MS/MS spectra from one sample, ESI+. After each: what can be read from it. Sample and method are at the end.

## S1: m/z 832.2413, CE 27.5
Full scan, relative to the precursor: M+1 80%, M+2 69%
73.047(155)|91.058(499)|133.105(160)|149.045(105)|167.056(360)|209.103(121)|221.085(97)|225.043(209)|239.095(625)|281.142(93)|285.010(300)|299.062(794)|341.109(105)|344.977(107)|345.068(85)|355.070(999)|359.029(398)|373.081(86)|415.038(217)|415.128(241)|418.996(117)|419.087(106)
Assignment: Likely siloxane background ion. Retention 14.1 min.

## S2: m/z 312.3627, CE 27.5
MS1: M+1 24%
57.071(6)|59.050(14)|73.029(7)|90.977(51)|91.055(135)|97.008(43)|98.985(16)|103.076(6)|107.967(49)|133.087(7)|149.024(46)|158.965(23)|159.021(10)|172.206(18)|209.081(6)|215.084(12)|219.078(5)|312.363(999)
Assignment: Tentative composition C21H46N+. The call may need more than this one scan. Retention 14.2 min.

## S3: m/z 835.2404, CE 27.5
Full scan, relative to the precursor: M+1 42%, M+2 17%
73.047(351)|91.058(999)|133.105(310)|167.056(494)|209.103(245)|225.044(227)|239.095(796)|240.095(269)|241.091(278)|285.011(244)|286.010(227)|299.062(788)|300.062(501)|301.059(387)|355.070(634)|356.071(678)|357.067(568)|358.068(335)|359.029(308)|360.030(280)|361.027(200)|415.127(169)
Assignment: No formula scored well. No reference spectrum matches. Retention 14.2 min.

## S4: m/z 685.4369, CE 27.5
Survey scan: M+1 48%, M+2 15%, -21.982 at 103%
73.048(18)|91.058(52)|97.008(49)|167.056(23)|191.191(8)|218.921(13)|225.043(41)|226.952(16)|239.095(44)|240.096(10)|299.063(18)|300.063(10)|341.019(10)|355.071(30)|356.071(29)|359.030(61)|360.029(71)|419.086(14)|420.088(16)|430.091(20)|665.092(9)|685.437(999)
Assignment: Composition C42H63NaO4P+; not identified further. Another ion of the same compound would help confirm this. Retention 14.2 min.

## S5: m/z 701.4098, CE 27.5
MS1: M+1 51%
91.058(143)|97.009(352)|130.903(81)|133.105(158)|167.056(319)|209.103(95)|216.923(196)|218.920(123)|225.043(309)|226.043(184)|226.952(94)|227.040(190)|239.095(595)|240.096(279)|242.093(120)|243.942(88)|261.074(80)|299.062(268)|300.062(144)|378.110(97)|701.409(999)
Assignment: Tentative composition C42H63KO4P+. Another ion of the same compound would help confirm this. Retention 14.2 min.

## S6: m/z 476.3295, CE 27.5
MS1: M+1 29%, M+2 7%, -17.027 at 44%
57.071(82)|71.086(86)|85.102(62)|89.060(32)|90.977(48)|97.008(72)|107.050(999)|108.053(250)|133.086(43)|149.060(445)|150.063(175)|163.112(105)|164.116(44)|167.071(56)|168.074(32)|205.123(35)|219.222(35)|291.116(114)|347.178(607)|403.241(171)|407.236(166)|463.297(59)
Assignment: Fragments with one fitting formula: 163.112 C11H15O+, 107.050 C7H7O+, 85.102 C6H13+, 71.086 C5H11+, 57.071 C4H9+. Tentative formulas, best first: C28H47NO3P+ (score 0.33, explains 71%). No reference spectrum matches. Retention 14.2 min.

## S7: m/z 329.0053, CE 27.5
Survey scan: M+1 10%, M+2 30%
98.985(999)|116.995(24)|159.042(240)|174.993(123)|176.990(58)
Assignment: Tentative composition C9H19Cl3O4P+. The selected precursor is its M+2 isotope peak. Retention 14.2 min.

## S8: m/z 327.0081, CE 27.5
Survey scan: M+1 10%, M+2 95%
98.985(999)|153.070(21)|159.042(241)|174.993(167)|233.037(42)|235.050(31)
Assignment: Tentative composition C9H19Cl3O4P+. Retention 14.2 min.

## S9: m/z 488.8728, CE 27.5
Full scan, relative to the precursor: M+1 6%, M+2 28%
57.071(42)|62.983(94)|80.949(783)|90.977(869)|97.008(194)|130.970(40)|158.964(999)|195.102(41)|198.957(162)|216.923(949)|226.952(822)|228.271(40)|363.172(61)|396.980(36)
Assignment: Likely inorganic or metal-containing ion. Retention 14.2 min.

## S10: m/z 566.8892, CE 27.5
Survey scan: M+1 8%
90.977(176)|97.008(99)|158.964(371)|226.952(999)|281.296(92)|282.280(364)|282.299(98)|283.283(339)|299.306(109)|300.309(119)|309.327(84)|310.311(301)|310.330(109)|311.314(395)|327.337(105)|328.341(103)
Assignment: Reads as salt cluster ion (C8O8F12Na5+). Retention 14.2 min.

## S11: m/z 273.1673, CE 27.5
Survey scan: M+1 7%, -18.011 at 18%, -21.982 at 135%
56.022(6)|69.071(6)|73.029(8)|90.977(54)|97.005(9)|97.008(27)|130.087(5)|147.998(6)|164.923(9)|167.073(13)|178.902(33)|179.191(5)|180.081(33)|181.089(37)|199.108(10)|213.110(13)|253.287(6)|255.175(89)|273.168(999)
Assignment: Composition C12H26NaO5+; not identified further. Another ion of the same compound would help confirm this. Retention 14.2 min.

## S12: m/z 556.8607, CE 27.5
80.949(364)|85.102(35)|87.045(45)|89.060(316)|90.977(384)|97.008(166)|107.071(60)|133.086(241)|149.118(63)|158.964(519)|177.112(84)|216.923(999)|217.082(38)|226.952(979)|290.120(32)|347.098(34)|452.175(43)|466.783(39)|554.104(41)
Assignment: Likely inorganic or metal-containing ion. Retention 14.2 min.

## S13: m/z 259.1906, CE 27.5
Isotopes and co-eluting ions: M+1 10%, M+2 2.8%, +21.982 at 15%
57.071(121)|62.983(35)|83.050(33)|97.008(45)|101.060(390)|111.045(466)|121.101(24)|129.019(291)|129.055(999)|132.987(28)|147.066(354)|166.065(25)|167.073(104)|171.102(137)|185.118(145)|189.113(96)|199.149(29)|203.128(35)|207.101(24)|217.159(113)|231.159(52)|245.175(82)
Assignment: Likely formula C14H26O4 ([M+H]+, ion C14H27O4+). Likely class: Fatty Acyls. Retention 14.2 min.
Fragment ions: m/z 245.175 C13H25O4+ loss of CH2 | m/z 189.113 C9H17O4+ loss of C5H10 | m/z 185.118 C10H17O3+ loss of C4H10O | m/z 171.102 C9H15O3+ loss of C5H12O | m/z 147.066 C6H11O4+ | m/z 129.055 C6H9O3+ | m/z 111.045 C6H7O2+ | m/z 101.060 C5H9O2+ | m/z 57.071 C4H9+
Ranked candidates for C14H26O4 [M+H]+: Diisobutyl adipate, CC(C)COC(=O)CCCCC(=O)OCC(C)C (0.30) | dibutyladipate, CCCCOC(=O)CCCCC(=O)OCCCC (0.21) | not listed (0.49)

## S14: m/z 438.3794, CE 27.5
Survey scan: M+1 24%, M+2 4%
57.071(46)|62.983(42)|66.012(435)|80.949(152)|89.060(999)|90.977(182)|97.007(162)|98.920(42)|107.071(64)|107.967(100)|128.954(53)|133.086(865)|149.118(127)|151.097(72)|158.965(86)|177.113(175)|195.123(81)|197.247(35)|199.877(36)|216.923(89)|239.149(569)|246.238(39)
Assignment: Likely formula C23H48O6 ([M+NH4]+, ion C23H52NO6+). Likely class: Organooxygen compounds. Retention 14.2 min.
Fragment ions: m/z 239.149 C10H23O6+ | m/z 195.123 C8H19O5+ | m/z 151.097 C6H15O4+ | m/z 149.118 C7H17O3+ | m/z 107.071 C4H11O3+ | m/z 57.071 C4H9+
Ranked candidates for C23H48O6 [M+NH4]+: 2-[2-[2-[2-(2-tridecoxyethoxy)ethoxy]ethoxy]ethoxy]ethanol, CCCCCCCCCCCCCOCCOCCOCCOCCOCCO (0.20) | CCCCCCCCCCCC(C)OCCOCCOCCOCCOCCO (in silico) (0.08) | not listed (0.72)

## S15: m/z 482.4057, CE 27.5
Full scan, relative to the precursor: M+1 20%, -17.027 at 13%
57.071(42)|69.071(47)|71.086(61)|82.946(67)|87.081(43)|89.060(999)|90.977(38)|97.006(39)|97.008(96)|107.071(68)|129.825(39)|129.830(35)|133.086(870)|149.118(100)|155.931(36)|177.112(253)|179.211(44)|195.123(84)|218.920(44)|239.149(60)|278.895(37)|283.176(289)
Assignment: Likely formula C25H52O7 ([M+NH4]+, ion C25H56NO7+). Likely class: Organooxygen compounds. Retention 14.2 min.
Fragment ions: m/z 283.176 C12H27O7+ | m/z 239.149 C10H23O6+ | m/z 195.123 C8H19O5+ | m/z 149.118 C7H17O3+ | m/z 107.071 C4H11O3+ | m/z 87.081 C5H11O+ | m/z 71.086 C5H11+ | m/z 69.071 C5H9+ | m/z 57.071 C4H9+
Ranked candidates for C25H52O7 [M+NH4]+: CCCCCCCCCCCCCOCCOCCOCCOCCOCCOCCO (0.27) | CCCCCCCCCCCC(C)OCCOCCOCCOCCOCCOCCO (in silico) (0.08) | not listed (0.65)

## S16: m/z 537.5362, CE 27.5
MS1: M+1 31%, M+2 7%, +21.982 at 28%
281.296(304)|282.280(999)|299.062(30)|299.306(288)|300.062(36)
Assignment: [M+H]+ of C34H68N2O2; probably N-[2-(hexadecanoylamino)ethyl]hexadecanamide, CCCCCCCCCCCCCCCC(=O)NCCNC(=O)CCCCCCCCCCCCCCC or a near isomer. Likely class: Fatty Acyls. Retention 14.2 min.
Fragment ions: m/z 299.306 C18H39N2O+ | m/z 282.280 C18H36NO+ | m/z 281.296 C18H37N2+
Ranked candidates for C34H68N2O2 [M+H]+: N-[2-(hexadecanoylamino)ethyl]hexadecanamide, CCCCCCCCCCCCCCCC(=O)NCCNC(=O)CCCCCCCCCCCCCCC (0.73) | 2-hexyl-N-[2-(2-hexyldecanoylamino)ethyl]decanamide, CCCCCCCCC(CCCCCC)C(=O)NCCNC(=O)C(CCCCCC)CCCCCCCC (0.04) | not listed (0.23)

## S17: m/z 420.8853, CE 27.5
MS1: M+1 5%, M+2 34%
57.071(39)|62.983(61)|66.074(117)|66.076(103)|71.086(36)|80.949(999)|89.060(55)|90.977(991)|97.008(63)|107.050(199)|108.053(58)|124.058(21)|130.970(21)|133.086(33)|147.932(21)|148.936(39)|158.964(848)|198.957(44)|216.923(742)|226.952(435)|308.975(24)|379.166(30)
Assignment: Likely inorganic or metal-containing ion. Retention 14.3 min.

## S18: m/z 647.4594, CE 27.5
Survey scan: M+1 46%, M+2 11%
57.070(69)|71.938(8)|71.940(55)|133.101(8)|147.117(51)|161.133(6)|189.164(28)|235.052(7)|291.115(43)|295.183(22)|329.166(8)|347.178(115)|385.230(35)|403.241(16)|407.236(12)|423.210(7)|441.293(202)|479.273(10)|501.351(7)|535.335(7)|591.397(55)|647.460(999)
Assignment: [M+H]+ of C42H63O3P; best candidate, uncertain: Irgafos 168, CC(C)(C)c1ccc(OP(Oc2ccc(C(C)(C)C)cc2C(C)(C)C)Oc2ccc(C(C)(C)C)cc2C(C)(C)C)c(C(C)(C)C)c1. Likely class: Benzene and substituted derivatives. Retention 14.3 min.
Fragment ions: m/z 647.460 precursor | m/z 591.397 C38H56O3P+ loss of C4H8 | m/z 479.273 C30H40O3P+ | m/z 403.241 C24H36O3P+ | m/z 347.178 C20H28O3P+ | m/z 291.115 C16H20O3P+ | m/z 189.164 C14H21+ | m/z 147.117 C11H15+ | m/z 57.070 C4H9+
Ranked candidates for C42H63O3P [M+H]+: Irgafos 168, CC(C)(C)c1ccc(OP(Oc2ccc(C(C)(C)C)cc2C(C)(C)C)Oc2ccc(C(C)(C)C)cc2C(C)(C)C)c(C(C)(C)C)c1 (0.61) | tris(3,5-ditert-butylphenyl) phosphite, CC(C)(C)c1cc(OP(Oc2cc(C(C)(C)C)cc(C(C)(C)C)c2)Oc2cc(C(C)(C)C)cc(C(C)(C)C)c2)cc(C(C)(C)C)c1 (0.07) | not listed (0.32)

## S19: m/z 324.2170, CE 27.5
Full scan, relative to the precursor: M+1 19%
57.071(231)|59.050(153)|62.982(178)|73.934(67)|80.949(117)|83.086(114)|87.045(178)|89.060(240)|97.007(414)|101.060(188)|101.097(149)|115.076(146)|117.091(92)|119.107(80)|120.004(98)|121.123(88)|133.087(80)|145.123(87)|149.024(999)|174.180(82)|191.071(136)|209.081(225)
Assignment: Likely formula C18H26O4 ([M+NH4]+, ion C18H30NO4+). Likely class: Benzene and substituted derivatives. Retention 14.3 min.
Fragment ions: m/z 209.081 C11H13O4+ | m/z 149.024 C8H5O3+ | m/z 145.123 C8H17O2+ | m/z 119.107 C6H15O2+ | m/z 117.091 C6H13O2+ | m/z 115.076 C6H11O2+ | m/z 101.097 C6H13O+ | m/z 101.060 C5H9O2+ | m/z 87.045 C4H7O2+ | m/z 83.086 C6H11+ | m/z 59.050 C3H7O+ | m/z 57.071 C4H9+
Ranked candidates for C18H26O4 [M+NH4]+: 2-O-heptyl 1-O-propyl benzene-1,2-dicarboxylate, CCCCCCCOC(=O)c1ccccc1C(=O)OCCC (0.16) | CCCOC(=O)c1ccccc1C(=O)OC(C(C)C)C(C)C (0.06) | 4-O-heptyl 1-O-propyl benzene-1,4-dicarboxylate, CCCCCCCOC(=O)c1ccc(C(=O)OCCC)cc1 (0.05) | 3-O-heptyl 1-O-propyl benzene-1,3-dicarboxylate, CCCCCCCOC(=O)c1cccc(C(=O)OCCC)c1 (0.03) | not listed (0.70)

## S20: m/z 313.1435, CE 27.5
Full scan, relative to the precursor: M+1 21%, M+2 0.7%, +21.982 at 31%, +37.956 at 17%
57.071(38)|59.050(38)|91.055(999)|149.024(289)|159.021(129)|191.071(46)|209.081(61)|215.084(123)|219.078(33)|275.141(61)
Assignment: [M+H]+ of C19H20O4; probably Benzyl butyl phthalate, CCCCOC(=O)c1ccccc1C(=O)OCc1ccccc1 or a near isomer. Likely class: Benzene and substituted derivatives. Retention 14.3 min.
Fragment ions: m/z 209.081 C11H13O4+ | m/z 191.071 C11H11O3+ | m/z 149.024 C8H5O3+ | m/z 91.055 C7H7+
Ranked candidates for C19H20O4 [M+H]+: Benzyl butyl phthalate, CCCCOC(=O)c1ccccc1C(=O)OCc1ccccc1 (0.83) | not listed (0.17)

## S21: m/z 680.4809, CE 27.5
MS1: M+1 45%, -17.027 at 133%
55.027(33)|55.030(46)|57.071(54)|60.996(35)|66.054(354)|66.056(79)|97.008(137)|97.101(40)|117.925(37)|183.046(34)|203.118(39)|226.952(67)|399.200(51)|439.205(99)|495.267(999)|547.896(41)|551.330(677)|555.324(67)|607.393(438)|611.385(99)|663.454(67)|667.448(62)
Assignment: [M+NH4]+ of C42H63O4P; best candidate, uncertain: Tris(2,4-di-tert-butylphenyl)phosphate, CC(C)(C)c1ccc(OP(=O)(Oc2ccc(C(C)(C)C)cc2C(C)(C)C)Oc2ccc(C(C)(C)C)cc2C(C)(C)C)c(C(C)(C)C)c1. Likely class: Organic phosphoric acids and derivatives. Retention 14.3 min.
Fragment ions: m/z 607.393 C38H56O4P+ loss of C4H11N | m/z 551.330 C34H48O4P+ | m/z 495.267 C30H40O4P+ | m/z 439.205 C26H32O4P+ | m/z 97.101 C7H13+ | m/z 57.071 C4H9+
Ranked candidates for C42H63O4P [M+NH4]+: Tris(2,4-di-tert-butylphenyl)phosphate, CC(C)(C)c1ccc(OP(=O)(Oc2ccc(C(C)(C)C)cc2C(C)(C)C)Oc2ccc(C(C)(C)C)cc2C(C)(C)C)c(C(C)(C)C)c1 (0.62) | not listed (0.38)

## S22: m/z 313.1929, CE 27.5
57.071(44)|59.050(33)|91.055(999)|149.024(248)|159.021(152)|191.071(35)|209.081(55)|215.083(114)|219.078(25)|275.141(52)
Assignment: Fragments with one fitting formula: 91.055 C7H7+. Tentative formulas, best first: C17H30O3P+ (score 0.17, explains 63%). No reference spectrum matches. The spectrum may be mixed. Retention 14.4 min.

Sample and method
Organism or sample type: Homo sapiens
Instrument: Thermo Q Exactive Orbitrap
Sample: material: Adipocyte spheroids; strain: TERT-hWA; treatment: adipogenic differentiation cocktail; method: hexane phase; reversed phase C18; positive mode; time: day 6; extract: hexane phase
Data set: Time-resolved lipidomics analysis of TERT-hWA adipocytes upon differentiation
